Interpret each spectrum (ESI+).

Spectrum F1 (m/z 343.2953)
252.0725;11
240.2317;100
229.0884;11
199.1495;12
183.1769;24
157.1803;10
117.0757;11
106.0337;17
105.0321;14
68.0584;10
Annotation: Best ion formula, uncertain: C19H39N2O3+. Much of the strong signal is not assigned to this ion. RT = 4.6 min

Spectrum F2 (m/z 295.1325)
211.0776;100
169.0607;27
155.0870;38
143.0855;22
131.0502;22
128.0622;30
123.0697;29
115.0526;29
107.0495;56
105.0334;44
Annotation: Best ion formula, uncertain: C19H19O3+. Much of the strong signal is not assigned to this ion. RT = 4.6 min

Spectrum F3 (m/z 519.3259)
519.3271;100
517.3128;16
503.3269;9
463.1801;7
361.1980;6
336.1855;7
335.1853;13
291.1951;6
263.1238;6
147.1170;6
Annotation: Best ion formula, uncertain: C28H48NaO7+. A better scan would help confirm this. RT = 4.6 min

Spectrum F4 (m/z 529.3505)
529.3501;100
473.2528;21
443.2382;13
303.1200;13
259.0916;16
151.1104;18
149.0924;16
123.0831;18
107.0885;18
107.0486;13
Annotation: Best ion formula, uncertain: C30H50NaO6+. A better scan would help confirm this. RT = 4.6 min

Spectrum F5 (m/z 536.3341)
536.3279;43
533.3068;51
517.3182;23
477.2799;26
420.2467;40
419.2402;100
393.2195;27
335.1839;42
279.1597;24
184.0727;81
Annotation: No formula scored well. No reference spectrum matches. RT = 4.6 min

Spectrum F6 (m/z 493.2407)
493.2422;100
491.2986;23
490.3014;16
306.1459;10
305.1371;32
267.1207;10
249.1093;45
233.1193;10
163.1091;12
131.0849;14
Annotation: Small ions: 131.0849 C10H11+. No formula scored well. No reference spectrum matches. RT = 4.7 min

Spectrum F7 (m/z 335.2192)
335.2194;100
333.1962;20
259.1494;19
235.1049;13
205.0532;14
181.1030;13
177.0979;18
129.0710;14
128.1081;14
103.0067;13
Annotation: Best ion formula, uncertain: C18H32NaO4+. A better scan would help confirm this. Much of the strong signal is not assigned to this ion. RT = 4.7 min

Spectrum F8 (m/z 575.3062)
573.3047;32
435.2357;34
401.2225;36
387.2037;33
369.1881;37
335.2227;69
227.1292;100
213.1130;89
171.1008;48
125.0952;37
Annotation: Best ion formula, uncertain: C28H47O12+. A better scan would help confirm this. RT = 4.8 min

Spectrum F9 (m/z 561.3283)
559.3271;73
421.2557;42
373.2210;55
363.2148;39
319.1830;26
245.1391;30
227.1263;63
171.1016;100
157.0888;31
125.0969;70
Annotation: Best ion formula, uncertain: C28H49O11+. A better scan would help confirm this. RT = 4.9 min

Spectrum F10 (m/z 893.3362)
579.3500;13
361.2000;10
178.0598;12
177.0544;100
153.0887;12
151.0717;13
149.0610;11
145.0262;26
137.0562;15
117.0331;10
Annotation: C50H53O15+; most likely C50H52O15 as [M+H]+. No structure assigned. A better scan would help confirm this. RT = 4.9 min.
Peaks:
  579.3500 = C39H47O4+
  361.2000 = C21H29O5+
  177.0544 = C10H9O3+
  117.0331 = C8H5O+

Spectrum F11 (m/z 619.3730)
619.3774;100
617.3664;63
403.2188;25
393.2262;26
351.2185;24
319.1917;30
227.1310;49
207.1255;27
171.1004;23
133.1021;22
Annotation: Small ions: 133.1021 C10H13+. No formula scored well. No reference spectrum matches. RT = 4.9 min

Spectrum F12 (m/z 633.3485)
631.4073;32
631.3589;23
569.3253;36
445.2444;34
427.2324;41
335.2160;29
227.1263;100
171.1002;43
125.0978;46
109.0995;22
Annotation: Best ion formula, uncertain: C31H53O13+. RT = 4.9 min

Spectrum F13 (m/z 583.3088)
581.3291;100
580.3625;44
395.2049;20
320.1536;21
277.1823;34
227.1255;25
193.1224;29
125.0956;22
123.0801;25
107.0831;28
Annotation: Best ion formula, uncertain: C28H48NaO11+. Another ion of the same compound would help confirm this. RT = 4.9 min

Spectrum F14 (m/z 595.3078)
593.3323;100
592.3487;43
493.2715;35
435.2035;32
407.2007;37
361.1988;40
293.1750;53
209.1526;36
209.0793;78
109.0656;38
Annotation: Small ions: 109.0656 C7H9O+. No formula scored well. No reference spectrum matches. RT = 4.9 min

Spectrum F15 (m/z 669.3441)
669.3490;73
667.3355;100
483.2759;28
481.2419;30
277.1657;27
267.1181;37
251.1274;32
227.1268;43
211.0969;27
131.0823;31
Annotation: No formula scored well. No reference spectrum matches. RT = 4.9 min

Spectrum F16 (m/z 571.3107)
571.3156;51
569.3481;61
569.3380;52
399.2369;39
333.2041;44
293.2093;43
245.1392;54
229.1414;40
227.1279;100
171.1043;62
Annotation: Best ion formula, uncertain: C29H47O11+. Another ion of the same compound would help confirm this. RT = 5.0 min

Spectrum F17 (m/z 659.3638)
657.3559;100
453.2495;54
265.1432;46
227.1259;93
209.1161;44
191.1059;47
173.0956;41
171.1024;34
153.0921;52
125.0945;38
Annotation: Small ions: 171.1024 C9H15O3+. No formula scored well. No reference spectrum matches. RT = 5.0 min

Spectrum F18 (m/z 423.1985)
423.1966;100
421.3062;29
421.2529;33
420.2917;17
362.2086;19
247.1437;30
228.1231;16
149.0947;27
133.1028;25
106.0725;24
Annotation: Best ion formula, uncertain: C20H32NaO8+. Another ion of the same compound would help confirm this. Much of the strong signal is not assigned to this ion. RT = 5.0 min

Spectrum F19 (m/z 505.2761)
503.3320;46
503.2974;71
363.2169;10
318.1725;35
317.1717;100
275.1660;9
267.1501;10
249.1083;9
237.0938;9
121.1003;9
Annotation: No formula scored well. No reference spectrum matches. RT = 5.0 min

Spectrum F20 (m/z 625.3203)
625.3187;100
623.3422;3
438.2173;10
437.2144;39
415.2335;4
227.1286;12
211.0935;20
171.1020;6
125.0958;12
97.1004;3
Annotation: Best ion formula, uncertain: C30H50NaO12+. RT = 5.1 min.
Peaks:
  625.3187 = C30H50NaO12+ precursor
  415.2335 = C21H35O8+
  227.1286 = C12H19O4+
  211.0935 = C9H16NaO4+
  171.1020 = C9H15O3+
  125.0958 = C8H13O+
  97.1004 = C7H13+

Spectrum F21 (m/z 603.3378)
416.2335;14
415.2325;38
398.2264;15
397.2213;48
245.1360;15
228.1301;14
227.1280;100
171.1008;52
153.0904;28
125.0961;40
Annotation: Best ion formula, uncertain: C30H51O12+. RT = 5.1 min.
Peaks:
  415.2325 = C21H35O8+
  397.2213 = C21H33O7+
  227.1280 = C12H19O4+
  171.1008 = C9H15O3+
  153.0904 = C9H13O2+
  125.0961 = C8H13O+

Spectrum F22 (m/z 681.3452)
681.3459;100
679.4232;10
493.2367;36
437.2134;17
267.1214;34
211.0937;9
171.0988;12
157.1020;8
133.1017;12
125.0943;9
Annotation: Small ions: 157.1020 C12H13+, 133.1017 C10H13+. No formula scored well. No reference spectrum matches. RT = 5.1 min

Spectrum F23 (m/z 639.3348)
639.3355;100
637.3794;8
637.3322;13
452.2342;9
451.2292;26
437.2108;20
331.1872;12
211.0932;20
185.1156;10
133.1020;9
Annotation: Best ion formula, uncertain: C31H52NaO12+. Another ion of the same compound would help confirm this. RT = 5.2 min

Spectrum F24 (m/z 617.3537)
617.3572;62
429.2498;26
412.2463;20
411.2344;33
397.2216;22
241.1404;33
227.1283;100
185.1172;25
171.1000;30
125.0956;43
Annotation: Best ion formula, uncertain: C31H53O12+. RT = 5.2 min

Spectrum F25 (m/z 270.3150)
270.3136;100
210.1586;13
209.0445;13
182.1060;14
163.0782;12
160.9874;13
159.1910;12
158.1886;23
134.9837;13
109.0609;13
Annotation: Best ion formula, uncertain: C18H40N+. Much of the strong signal is not assigned to this ion. RT = 5.2 min

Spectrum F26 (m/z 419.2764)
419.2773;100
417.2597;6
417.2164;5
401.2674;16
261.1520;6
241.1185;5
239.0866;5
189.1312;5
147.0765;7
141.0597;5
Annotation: Best ion formula, uncertain: C25H39O5+. A better scan would help confirm this. RT = 5.3 min

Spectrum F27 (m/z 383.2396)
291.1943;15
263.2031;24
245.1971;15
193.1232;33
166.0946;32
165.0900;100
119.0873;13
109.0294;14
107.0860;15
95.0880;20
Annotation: Small ions: 107.0860 C8H11+. No formula scored well. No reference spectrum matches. RT = 5.3 min

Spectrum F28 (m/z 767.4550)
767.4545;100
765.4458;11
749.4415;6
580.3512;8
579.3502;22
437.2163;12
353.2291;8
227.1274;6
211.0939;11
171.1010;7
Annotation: Losses from the precursor: H2O to 749.4415. No formula scored well. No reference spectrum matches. RT = 5.4 min

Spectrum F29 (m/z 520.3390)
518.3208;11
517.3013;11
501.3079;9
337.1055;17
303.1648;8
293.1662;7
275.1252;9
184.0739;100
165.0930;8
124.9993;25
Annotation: A weak lead: LPC 18:2, C26H50NO7P, [M+H]+. RT = 5.4 min.
Peaks:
  275.1252 = C9H24O7P+
  184.0739 = C5H15NO4P+
  124.9993 = C2H6O4P+

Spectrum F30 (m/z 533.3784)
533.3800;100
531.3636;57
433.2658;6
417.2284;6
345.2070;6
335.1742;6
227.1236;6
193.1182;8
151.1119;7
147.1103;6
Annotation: Small ions: 151.1119 C10H15O+. No formula scored well. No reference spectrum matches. RT = 5.4 min

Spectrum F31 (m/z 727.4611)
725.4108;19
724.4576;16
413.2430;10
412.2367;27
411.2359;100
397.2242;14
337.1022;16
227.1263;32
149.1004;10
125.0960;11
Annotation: No formula scored well. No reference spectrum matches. RT = 5.4 min

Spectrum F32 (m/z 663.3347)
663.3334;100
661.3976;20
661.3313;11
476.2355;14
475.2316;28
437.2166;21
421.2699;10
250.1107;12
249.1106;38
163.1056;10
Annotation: No formula scored well. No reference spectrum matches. RT = 5.4 min

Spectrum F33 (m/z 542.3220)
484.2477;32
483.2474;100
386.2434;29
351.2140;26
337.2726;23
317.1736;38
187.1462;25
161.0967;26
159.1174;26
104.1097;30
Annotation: A weak lead: LPC 18:2, C26H50NO7P, [M+Na]+. A better scan would help confirm this. RT = 5.4 min.
Peaks:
  483.2474 = C23H41NaO7P+ loss of C3H9N
  161.0967 = C11H13O+
  159.1174 = C12H15+

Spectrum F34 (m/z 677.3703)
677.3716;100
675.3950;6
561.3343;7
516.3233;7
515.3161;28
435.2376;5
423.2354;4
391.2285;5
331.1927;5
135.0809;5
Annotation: Best ion formula, uncertain: C31H58NaO14+. A better scan would help confirm this. RT = 5.5 min.
Peaks:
  677.3716 = C31H58NaO14+ precursor
  515.3161 = C25H48NaO9+
  423.2354 = C21H36NaO7+
  391.2285 = C17H36NaO8+
  135.0809 = C9H11O+

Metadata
Species named by the depositors: Homo sapiens
Acquired on: maXis
Study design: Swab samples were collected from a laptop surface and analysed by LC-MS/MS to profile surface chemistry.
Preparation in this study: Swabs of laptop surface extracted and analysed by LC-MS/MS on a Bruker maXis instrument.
Material: laptop surface swab
Setting: laptop surface
Data set: laptop v3
